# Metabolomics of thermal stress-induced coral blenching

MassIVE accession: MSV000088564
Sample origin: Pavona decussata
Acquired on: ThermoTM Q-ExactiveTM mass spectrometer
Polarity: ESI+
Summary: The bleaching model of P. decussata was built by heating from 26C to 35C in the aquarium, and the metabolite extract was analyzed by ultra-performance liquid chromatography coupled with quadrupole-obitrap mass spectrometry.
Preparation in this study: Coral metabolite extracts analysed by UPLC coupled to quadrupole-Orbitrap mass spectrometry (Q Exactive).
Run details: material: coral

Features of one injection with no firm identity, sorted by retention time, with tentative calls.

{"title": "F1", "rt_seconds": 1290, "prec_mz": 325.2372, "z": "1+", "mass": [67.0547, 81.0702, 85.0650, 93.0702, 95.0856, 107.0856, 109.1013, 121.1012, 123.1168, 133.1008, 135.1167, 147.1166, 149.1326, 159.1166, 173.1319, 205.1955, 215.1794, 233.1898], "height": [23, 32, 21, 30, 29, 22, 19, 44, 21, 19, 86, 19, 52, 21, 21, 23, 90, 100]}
Likely the lipid MG 16:3 (C19H32O4, [M+H]+).
Peaks: m/z 67.0547 C5H7+ | m/z 81.0702 C6H9+ | m/z 85.0650 C5H9O+ | m/z 93.0702 C7H9+ | m/z 95.0856 C7H11+ | m/z 107.0856 C8H11+ | m/z 109.1013 C8H13+ | m/z 121.1012 C9H13+ | m/z 123.1168 C9H15+ | m/z 133.1008 C10H13+ | m/z 135.1167 C10H15+ | m/z 147.1166 C11H15+ | m/z 149.1326 C11H17+ | m/z 159.1166 C12H15+ | m/z 173.1319 C13H17+ | m/z 205.1955 C15H25+ | m/z 215.1794 C16H23+ | m/z 233.1898 C16H25O+ (loss of C3H8O3)

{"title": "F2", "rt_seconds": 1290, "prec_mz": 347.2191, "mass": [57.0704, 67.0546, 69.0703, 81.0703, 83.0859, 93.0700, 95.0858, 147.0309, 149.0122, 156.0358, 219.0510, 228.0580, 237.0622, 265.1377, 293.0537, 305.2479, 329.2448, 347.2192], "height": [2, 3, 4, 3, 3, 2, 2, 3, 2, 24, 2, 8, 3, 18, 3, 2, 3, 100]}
The ion is C19H32NaO4+. This ion alone may not settle the call.

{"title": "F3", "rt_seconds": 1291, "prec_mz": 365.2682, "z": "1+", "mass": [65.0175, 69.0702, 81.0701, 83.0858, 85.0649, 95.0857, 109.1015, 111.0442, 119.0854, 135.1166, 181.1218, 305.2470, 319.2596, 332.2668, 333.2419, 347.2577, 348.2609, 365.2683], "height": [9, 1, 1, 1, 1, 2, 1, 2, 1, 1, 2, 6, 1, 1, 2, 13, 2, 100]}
C22H37O4+; most likely C22H36O4 as [M+H]+. No structure assigned.
Peaks: m/z 69.0702 C5H9+ | m/z 81.0701 C6H9+ | m/z 83.0858 C6H11+ | m/z 85.0649 C5H9O+ | m/z 95.0857 C7H11+ | m/z 109.1015 C8H13+ | m/z 111.0442 C6H7O2+ | m/z 119.0854 C9H11+ | m/z 135.1166 C10H15+ | m/z 181.1218 C11H17O2+ | m/z 305.2470 C20H33O2+ (loss of C2H4O2) | m/z 333.2419 C21H33O3+ (loss of CH4O) | m/z 347.2577 C22H35O3+ (loss of H2O) | m/z 365.2683 C22H37O4+ (precursor)

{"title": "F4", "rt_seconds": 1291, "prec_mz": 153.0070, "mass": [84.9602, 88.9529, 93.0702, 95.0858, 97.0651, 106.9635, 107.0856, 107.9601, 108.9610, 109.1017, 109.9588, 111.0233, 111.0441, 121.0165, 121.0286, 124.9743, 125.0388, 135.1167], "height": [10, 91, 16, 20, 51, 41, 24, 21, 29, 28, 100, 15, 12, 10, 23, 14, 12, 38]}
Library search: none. Formula: undetermined.

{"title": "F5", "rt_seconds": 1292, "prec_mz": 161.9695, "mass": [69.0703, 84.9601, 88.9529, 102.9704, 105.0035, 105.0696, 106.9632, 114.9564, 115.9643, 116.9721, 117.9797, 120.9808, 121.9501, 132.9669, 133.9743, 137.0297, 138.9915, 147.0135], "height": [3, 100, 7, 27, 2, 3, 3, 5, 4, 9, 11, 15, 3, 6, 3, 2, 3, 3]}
Reads as inorganic or metal-containing ion.

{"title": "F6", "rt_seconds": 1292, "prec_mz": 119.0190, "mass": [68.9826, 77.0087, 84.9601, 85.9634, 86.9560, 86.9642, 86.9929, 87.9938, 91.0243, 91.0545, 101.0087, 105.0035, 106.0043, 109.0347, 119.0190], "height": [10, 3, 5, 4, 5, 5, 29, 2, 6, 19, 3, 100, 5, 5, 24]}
Reads as magnesium adduct ion (MgC2H7O4+).

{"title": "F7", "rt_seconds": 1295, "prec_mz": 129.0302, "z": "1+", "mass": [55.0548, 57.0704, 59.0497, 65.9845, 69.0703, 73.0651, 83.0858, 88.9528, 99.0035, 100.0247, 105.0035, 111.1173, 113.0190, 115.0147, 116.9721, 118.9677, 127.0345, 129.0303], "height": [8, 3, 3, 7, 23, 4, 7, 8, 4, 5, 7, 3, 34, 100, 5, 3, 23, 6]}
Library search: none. Formula: undetermined.

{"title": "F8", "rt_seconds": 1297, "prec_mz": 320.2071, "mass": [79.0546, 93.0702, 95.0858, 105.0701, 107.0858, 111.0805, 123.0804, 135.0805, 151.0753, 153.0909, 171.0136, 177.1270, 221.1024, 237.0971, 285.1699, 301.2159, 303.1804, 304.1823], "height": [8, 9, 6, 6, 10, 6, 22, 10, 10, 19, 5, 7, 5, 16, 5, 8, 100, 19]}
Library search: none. Candidate ion formulas, none certain: C15H30NO6+, score 0.85. Assuming C15H30NO6+: fragments: 303.1804 C15H27O6+, 285.1699 C15H25O5+, 221.1024 C9H17O6+, 177.1270 C12H17O+, 153.0909 C9H13O2+, 151.0753 C9H11O2+, 135.0805 C9H11O+, 123.0804 C8H11O+, 111.0805 C7H11O+, 107.0858 C8H11+, 105.0701 C8H9+, 95.0858 C7H11+, 93.0702 C7H9+, 79.0546 C6H7+. Precursor loses NH3 to 303.1804.

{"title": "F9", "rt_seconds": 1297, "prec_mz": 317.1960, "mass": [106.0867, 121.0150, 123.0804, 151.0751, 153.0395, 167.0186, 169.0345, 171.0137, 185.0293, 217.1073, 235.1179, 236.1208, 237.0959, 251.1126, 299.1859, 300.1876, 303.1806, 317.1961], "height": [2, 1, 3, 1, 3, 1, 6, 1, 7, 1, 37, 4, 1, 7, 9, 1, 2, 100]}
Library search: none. Candidate ion formulas, none certain: C16H29O6+, score 0.82. The first would be C16H28O6 as [M+H]+. Assuming C16H29O6+: assigned ions: 303.1806 C15H27O6+, 299.1859 C16H27O5+, 235.1179 C10H19O6+, 153.0395 C4H9O6+, 123.0804 C8H11O+. Precursor loses H2O to 299.1859.

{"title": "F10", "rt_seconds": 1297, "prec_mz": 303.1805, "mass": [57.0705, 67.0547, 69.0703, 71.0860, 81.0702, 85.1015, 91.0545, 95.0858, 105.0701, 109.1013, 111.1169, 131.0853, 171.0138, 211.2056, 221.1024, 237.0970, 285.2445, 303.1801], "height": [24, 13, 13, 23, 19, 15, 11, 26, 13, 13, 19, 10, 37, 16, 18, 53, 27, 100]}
Ion formula probably C15H27O6+. The call may need more than this one scan.
Peaks: m/z 57.0705 C4H9+ | m/z 67.0547 C5H7+ | m/z 69.0703 C5H9+ | m/z 71.0860 C5H11+ | m/z 81.0702 C6H9+ | m/z 85.1015 C6H13+ | m/z 91.0545 C7H7+ | m/z 95.0858 C7H11+ | m/z 105.0701 C8H9+ | m/z 109.1013 C8H13+ | m/z 111.1169 C8H15+ | m/z 131.0853 C10H11+ | m/z 221.1024 C9H17O6+ (loss of C6H10) | m/z 303.1801 C15H27O6+ (precursor)

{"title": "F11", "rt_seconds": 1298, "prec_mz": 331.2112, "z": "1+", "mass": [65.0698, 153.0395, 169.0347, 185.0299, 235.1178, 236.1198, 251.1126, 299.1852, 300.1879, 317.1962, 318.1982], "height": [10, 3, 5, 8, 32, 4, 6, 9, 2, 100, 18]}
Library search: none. Candidate ion formulas, none certain: C17H31O6+, score 0.44.

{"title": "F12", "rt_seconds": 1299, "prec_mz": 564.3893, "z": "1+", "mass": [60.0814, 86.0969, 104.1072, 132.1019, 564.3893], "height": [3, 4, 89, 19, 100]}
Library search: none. Candidate ion formulas, none certain: C32H54NO7+, score 0.88. Assuming C32H54NO7+: assigned ions: 132.1019 C6H14NO2+, 104.1072 C5H14NO+, 86.0969 C5H12N+.

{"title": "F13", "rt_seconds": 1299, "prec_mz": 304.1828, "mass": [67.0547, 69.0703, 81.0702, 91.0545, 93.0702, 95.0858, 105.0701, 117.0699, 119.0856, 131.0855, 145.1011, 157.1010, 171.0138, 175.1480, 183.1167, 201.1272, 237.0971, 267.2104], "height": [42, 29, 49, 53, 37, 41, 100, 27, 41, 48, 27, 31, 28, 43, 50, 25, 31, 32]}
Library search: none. Candidate ion formulas, none certain: C19H27ClN+, score 0.25. By mass alone: 157.1010 C12H13+, 145.1011 C11H13+, 131.0855 C10H11+, 119.0856 C9H11+, 117.0699 C9H9+, 105.0701 C8H9+, 95.0858 C7H11+, 93.0702 C7H9+, 91.0545 C7H7+, 81.0702 C6H9+, 69.0703 C5H9+, 67.0547 C5H7+. Often a marker: 91.0545 (benzyl or tropylium); isomers are possible.

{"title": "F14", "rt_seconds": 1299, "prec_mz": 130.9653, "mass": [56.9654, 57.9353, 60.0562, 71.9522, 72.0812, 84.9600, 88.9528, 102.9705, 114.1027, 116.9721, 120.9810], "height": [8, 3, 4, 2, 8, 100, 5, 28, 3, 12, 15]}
Reads as inorganic or metal-containing ion.

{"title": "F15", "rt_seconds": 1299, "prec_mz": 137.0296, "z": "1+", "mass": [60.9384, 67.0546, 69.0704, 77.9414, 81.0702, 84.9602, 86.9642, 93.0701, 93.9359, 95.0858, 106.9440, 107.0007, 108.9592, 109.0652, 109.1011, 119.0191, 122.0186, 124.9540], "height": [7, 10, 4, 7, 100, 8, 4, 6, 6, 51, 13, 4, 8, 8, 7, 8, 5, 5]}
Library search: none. Formula: undetermined.
